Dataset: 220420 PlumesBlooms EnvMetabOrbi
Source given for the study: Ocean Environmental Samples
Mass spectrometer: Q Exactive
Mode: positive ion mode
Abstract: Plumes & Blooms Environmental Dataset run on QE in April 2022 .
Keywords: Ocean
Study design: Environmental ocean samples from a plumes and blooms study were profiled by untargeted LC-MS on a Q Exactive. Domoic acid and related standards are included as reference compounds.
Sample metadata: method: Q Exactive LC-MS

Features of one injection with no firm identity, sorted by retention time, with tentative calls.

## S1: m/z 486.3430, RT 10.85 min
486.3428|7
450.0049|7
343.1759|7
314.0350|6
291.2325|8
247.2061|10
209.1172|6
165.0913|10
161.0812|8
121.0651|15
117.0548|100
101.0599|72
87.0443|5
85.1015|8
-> Fragments: 291.2325 C19H31O2+, 247.2061 C17H27O+, 165.0913 C10H13O2+, 121.0651 C8H9O+, 117.0548 C5H9O3+, 101.0599 C5H9O2+. [M+NH4]+ of C26H44O7; a weak lead is CCCCCCCCCc1ccc(OCCOCCOCCOCCOCC(=O)OC)cc1 or something close to it.
Chance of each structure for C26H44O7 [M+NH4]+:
  CCCCCCCCCc1ccc(OCCOCCOCCOCCOCC(=O)OC)cc1 (34%)
  not listed (66%)

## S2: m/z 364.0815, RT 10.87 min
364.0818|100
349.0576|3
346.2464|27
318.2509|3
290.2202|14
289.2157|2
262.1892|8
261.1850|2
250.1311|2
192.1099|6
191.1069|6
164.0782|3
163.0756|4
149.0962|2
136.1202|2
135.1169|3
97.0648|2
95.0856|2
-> Small ions: 149.0962 C10H13O+, 135.1169 C10H15+, 97.0648 C6H9O+, 95.0856 C7H11+.

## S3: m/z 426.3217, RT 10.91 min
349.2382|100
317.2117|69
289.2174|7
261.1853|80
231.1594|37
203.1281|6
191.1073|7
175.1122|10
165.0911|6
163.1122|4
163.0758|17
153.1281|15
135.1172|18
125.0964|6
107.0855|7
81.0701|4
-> Fragments: 349.2382 C21H33O4+, 231.1594 C12H23O4+, 163.0758 C10H11O2+, 135.1172 C10H15+. Best ion formula, uncertain: C24H44NO5+.

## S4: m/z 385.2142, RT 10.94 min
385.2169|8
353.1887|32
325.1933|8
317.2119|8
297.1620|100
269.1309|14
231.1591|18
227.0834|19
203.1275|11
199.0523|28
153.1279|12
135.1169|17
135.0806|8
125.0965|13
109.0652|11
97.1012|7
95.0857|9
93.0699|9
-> Candidate ion formulas, none certain: C20H34O5P+ 0.29. Losses from the precursor: CH4O to 353.1887. Small ions: 153.1279 C10H17O+, 135.1169 C10H15+, 125.0965 C8H13O+, 109.0652 C7H9O+, 95.0857 C7H11+.

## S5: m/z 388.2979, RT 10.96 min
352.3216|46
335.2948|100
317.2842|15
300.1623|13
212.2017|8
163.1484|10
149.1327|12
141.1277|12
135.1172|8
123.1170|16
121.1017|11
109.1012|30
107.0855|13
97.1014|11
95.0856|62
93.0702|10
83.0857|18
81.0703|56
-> Candidate ion formulas, none certain: C21H43NO3P+ 0.10. Losses from the precursor: HCl to 352.3216. Small ions: 123.1170 C9H15+, 109.1012 C8H13+, 95.0856 C7H11+, 83.0857 C6H11+, 81.0703 C6H9+.

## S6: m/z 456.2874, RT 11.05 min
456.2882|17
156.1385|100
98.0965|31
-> Small ions: 156.1385 C9H18NO+, 98.0965 C6H12N+.

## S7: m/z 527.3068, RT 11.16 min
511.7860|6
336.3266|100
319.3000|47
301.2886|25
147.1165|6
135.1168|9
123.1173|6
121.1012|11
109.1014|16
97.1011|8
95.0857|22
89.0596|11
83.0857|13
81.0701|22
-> Small ions: 109.1014 C8H13+, 95.0857 C7H11+, 89.0596 C4H9O2+, 83.0857 C6H11+, 81.0701 C6H9+.

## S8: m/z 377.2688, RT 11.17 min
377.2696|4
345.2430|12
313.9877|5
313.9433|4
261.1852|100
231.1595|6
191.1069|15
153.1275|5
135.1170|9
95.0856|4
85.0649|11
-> Peaks explained: 261.1852 C17H25O2+, 191.1069 C12H15O2+. Likely formula C23H36O4 ([M+H]+, ion C23H37O4+).

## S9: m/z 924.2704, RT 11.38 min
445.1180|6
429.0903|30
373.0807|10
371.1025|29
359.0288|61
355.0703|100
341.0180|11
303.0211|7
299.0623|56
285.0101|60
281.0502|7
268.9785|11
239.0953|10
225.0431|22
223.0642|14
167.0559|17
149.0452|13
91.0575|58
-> Reads as siloxane background ion.

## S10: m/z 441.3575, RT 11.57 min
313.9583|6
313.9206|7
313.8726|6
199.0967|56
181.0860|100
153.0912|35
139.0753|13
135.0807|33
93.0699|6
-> Likely formula C26H48O5 ([M+H]+, ion C26H49O5+).

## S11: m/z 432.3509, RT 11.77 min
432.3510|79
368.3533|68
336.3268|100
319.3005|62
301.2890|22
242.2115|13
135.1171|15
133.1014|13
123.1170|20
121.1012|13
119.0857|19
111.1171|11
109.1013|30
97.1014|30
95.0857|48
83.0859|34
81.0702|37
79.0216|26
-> Main product ions: 368.3533 C23H46NO2+, 336.3268 C22H42NO+, 319.3005 C22H39O+, 95.0857 C7H11+, 83.0859 C6H11+, 81.0702 C6H9+. Best ion formula, uncertain: C24H50NO3S+.

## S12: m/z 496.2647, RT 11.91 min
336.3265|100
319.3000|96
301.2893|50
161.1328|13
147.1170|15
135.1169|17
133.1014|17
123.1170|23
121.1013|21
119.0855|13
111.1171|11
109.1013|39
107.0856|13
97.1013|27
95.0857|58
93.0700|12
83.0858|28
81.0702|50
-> Candidate ion formulas, none certain: C26H43NO4PS+ 0.14. Small ions: 109.1013 C8H13+, 97.1013 C7H13+, 95.0857 C7H11+, 83.0858 C6H11+, 81.0702 C6H9+.

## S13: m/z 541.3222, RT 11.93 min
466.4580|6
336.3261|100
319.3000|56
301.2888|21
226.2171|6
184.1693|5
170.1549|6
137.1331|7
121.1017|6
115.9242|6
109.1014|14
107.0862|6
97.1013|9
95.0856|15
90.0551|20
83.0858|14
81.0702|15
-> Small ions: 109.1014 C8H13+, 95.0856 C7H11+, 90.0551 C3H8NO2+, 83.0858 C6H11+, 81.0702 C6H9+.

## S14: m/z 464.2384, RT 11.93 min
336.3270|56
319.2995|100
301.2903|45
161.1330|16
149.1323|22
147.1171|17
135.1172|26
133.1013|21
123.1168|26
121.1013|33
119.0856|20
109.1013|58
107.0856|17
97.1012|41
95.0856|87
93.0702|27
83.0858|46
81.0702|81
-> Small ions: 109.1013 C8H13+, 97.1012 C7H13+, 95.0856 C7H11+, 83.0858 C6H11+, 81.0702 C6H9+.

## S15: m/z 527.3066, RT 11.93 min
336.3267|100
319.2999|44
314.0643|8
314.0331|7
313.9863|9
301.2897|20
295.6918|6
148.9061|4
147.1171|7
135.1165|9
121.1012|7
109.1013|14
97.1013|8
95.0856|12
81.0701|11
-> Small ions: 121.1012 C9H13+, 109.1013 C8H13+, 97.1013 C7H13+, 95.0856 C7H11+, 81.0701 C6H9+.
